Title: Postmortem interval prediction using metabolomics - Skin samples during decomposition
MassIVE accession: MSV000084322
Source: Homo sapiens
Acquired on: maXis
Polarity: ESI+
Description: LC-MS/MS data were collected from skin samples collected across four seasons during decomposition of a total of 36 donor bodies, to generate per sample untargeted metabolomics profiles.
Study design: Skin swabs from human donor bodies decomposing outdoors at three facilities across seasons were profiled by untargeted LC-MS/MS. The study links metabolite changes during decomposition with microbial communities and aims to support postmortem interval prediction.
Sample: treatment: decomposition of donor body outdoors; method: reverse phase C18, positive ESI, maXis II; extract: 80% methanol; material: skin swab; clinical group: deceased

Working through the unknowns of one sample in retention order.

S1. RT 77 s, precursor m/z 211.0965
105.0315 <31> 110.0411 <3> 121.0701 <4> 124.0462 <5> 125.0324 <4> 125.0544 <10> 135.0416 <7> 149.0592 <100>[C9H9O2+ (loss of C2H6O2)] 150.0663 <13> 151.0343 <6> 162.0034 <4> 165.0950 <5> 167.0647 <8> 177.0452 <8> 195.0318 <4> 195.0635 <5>[C10H11O4+ (loss of CH4)] 201.0468 <4> 211.0987 <14>[C11H15O4+ precursor]
ID: Likely 2-(2-Hydroxyethoxy)ethyl benzoate, O=C(OCCOCCO)c1ccccc1 (C11H14O4, [M+H]+). Class: Benzene and substituted derivatives. This scan alone may not settle the call. (p = 0.76).
Ranked candidates for C11H14O4 [M+H]+: 2-(2-Hydroxyethoxy)ethyl benzoate, O=C(OCCOCCO)c1ccccc1: 76%; something else: 24%

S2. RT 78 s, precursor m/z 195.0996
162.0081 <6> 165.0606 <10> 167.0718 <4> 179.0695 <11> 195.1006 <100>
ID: Ion formula probably C9H16NaO3+. This scan alone may not settle the call.

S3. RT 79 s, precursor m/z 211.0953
85.0383 <4> 105.0347 <35>[C7H5O+ benzoyl] 106.0286 <3> 125.0576 <8> 149.0599 <100>[C9H9O2+ (loss of C2H6O2)] 150.0350 <4> 150.0633 <15> 165.0585 <7> 165.0939 <3> 169.1112 <5> 177.0454 <3> 179.0703 <4> 211.0927 <19>
ID: Likely 2-(2-Hydroxyethoxy)ethyl benzoate, O=C(OCCOCCO)c1ccccc1 (C11H14O4, [M+H]+). Class: Benzene and substituted derivatives. This scan alone may not settle the call. (p = 0.77).
Ranked candidates for C11H14O4 [M+H]+: 2-(2-Hydroxyethoxy)ethyl benzoate, O=C(OCCOCCO)c1ccccc1: 77%; something else: 23%

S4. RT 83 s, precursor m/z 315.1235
105.0336 <13>[C7H5O+ benzoyl] 149.0611 <100>[C9H9O2+] 150.0622 <18> 183.1106 <3>
ID: Likely Diethylene glycol dibenzoate, O=C(OCCOCCOC(=O)c1ccccc1)c1ccccc1 (C18H18O5, [M+H]+). (p = 0.88).
Ranked candidates for C18H18O5 [M+H]+: Diethylene glycol dibenzoate, O=C(OCCOCCOC(=O)c1ccccc1)c1ccccc1: 88%; something else: 12%

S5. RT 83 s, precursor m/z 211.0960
105.0349 <34>[C7H5O+ benzoyl] 148.0505 <7> 149.0168 <8> 149.0614 <100>[C9H9O2+ (loss of C2H6O2)] 150.0636 <28> 164.0362 <4> 177.0575 <5> 191.1949 <4> 193.1276 <6>
ID: Likely 2-(2-Hydroxyethoxy)ethyl benzoate, O=C(OCCOCCO)c1ccccc1 (C11H14O4, [M+H]+). Class: Benzene and substituted derivatives. (p = 0.74).
Ranked candidates for C11H14O4 [M+H]+: 2-(2-Hydroxyethoxy)ethyl benzoate, O=C(OCCOCCO)c1ccccc1: 74%; something else: 26%

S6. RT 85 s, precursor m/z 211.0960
85.8720 <4> 95.0838 <4>[C7H11+] 100.9811 <5> 105.0355 <27> 149.0607 <100>[C9H9O2+ (loss of C2H6O2)] 150.0699 <12> 181.0875 <3> 187.0126 <3> 195.1080 <4>
ID: Likely 2-(2-Hydroxyethoxy)ethyl benzoate, O=C(OCCOCCO)c1ccccc1 (C11H14O4, [M+H]+). Class: Benzene and substituted derivatives. This scan alone may not settle the call. (p = 0.77).
Ranked candidates for C11H14O4 [M+H]+: 2-(2-Hydroxyethoxy)ethyl benzoate, O=C(OCCOCCO)c1ccccc1: 77%; something else: 23%

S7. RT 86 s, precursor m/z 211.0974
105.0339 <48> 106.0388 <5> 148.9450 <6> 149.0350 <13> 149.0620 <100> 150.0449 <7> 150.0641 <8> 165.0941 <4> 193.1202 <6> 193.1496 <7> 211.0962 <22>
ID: Ion formula C11H15O4+; adduct and structure open. This scan alone may not settle the call. Some main peaks are unassigned, so the spectrum may be mixed.

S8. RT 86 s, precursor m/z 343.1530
105.0153 <4> 105.0342 <12>[C7H5O+] 163.0747 <100>[C10H11O2+] 164.0812 <8> 183.0977 <39> 341.2352 <3>
ID: [M+H]+ of C20H22O5; best candidate, uncertain: Di(propylene glycol) dibenzoate, CC(COCC(C)OC(=O)c1ccccc1)OC(=O)c1ccccc1. Class: Benzene and substituted derivatives. (p = 0.56).
Ranked candidates for C20H22O5 [M+H]+: Di(propylene glycol) dibenzoate, CC(COCC(C)OC(=O)c1ccccc1)OC(=O)c1ccccc1: 56%; 2-(2-benzoyloxypropoxy)propyl benzoate, CC(COC(=O)c1ccccc1)OCC(C)OC(=O)c1ccccc1: 20%; 3-(3-benzoyloxypropoxy)propyl benzoate, O=C(OCCCOCCCOC(=O)c1ccccc1)c1ccccc1: 6%; 2-(1-benzoyloxypropan-2-yloxy)propyl benzoate, CC(COC(=O)c1ccccc1)OC(C)COC(=O)c1ccccc1: 6%; something else: 12%

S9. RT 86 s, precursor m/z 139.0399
90.9495 <13> 93.0327 <18>[C6H5O+ (loss of CH2O2)] 93.0596 <13> 111.0457 <47>[C6H7O2+ (loss of CO)] 139.0400 <100>[C7H7O3+ precursor]
ID: Ion formula probably C7H7O3+. (p = 0.68).
Ranked candidates for C7H6O3 [M+H]+: 3,4-Dihydroxybenzaldehyde, O=Cc1ccc(O)c(O)c1: 26%; 4-hydroxy-3-methyl-5-methylidenecyclopent-3-ene-1,2-dione, C=C1C(=O)C(=O)C(C)=C1O: 5%; 2,5-Dihydroxybenzaldehyde, O=Cc1cc(O)ccc1O: 5%; something else: 64%

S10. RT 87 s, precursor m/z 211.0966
94.0735 <3> 95.0885 <4> 105.0359 <28> 106.0358 <7> 149.0134 <10> 149.0589 <100>[C9H9O2+ (loss of C2H6O2)] 150.0157 <3> 150.0593 <6> 181.0363 <5> 195.1225 <4> 208.0604 <6> 211.1003 <12>
ID: Likely 2-(2-Hydroxyethoxy)ethyl benzoate, O=C(OCCOCCO)c1ccccc1 (C11H14O4, [M+H]+). Class: Benzene and substituted derivatives. This scan alone may not settle the call. (p = 0.77).
Ranked candidates for C11H14O4 [M+H]+: 2-(2-Hydroxyethoxy)ethyl benzoate, O=C(OCCOCCO)c1ccccc1: 77%; something else: 23%

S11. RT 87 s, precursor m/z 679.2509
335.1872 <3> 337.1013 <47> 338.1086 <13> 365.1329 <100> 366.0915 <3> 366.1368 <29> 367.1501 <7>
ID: Ion formula probably C35H35N8O5S+. This scan alone may not settle the call. (p = 0.62).
Ranked candidates for C35H34N8O5S [M+H]+: [C-]#[N+]C(=Cc1cc2c(s1)-c1ccc(N(C)CCOC(=O)NCc3ccc(COc4nc(N)nc5nc[nH]c45)cc3)cc1C2(C)C)C(=O)OC: 16%; COC(=O)C(C#N)=Cc1cc2c(s1)-c1ccc(N(C)CCOC(=O)NCc3ccc(COc4nc(N)nc5nc[nH]c45)cc3)cc1C2(C)C: 7%; something else: 77%

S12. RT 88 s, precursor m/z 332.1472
79.9391 <5> 105.0327 <8>[C7H5O+] 122.0923 <6> 148.9860 <6> 149.0600 <100>[C9H9O2+] 150.0685 <20> 151.0428 <5> 151.0730 <5> 180.0369 <3> 199.9895 <4> 211.0958 <6>[C11H15O4+] 219.0949 <4> 260.1659 <7>[C16H22NO2+ (loss of C2O3)] 315.1212 <17>[C18H19O5+ (loss of NH3)] 317.0812 <8>
ID: Ion C18H22NO5+, likely [M+NH4]+ of C18H18O5; structure open. (p = 0.73).
Ranked candidates for C18H18O5 [M+NH4]+: Diethylene glycol dibenzoate, O=C(OCCOCCOC(=O)c1ccccc1)c1ccccc1: 38%; something else: 62%

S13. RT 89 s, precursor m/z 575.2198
139.0383 <5> 190.0074 <4> 232.1436 <5> 233.0705 <14> 234.0761 <5> 261.1080 <33>[C13H18NaO4+] 262.1140 <10> 263.1112 <4> 316.3109 <4> 336.9640 <4> 337.0099 <6> 337.0332 <6> 337.1070 <88> 338.1042 <30> 339.2343 <4>[C23H31O2+] 365.1361 <100> 366.1359 <21> 367.1398 <10>
ID: Ion C31H36NaO9+, likely [M+Na]+ of C31H36O9; structure open. (p = 0.76)

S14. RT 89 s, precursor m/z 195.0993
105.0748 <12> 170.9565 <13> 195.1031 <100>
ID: Ion formula probably C11H15O3+. This scan alone may not settle the call.

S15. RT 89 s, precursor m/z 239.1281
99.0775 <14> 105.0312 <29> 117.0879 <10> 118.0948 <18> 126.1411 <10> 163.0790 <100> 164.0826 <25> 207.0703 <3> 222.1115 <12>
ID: Ion formula C13H19O4+; adduct and structure open. This scan alone may not settle the call. Some main peaks are unassigned, so the spectrum may be mixed.
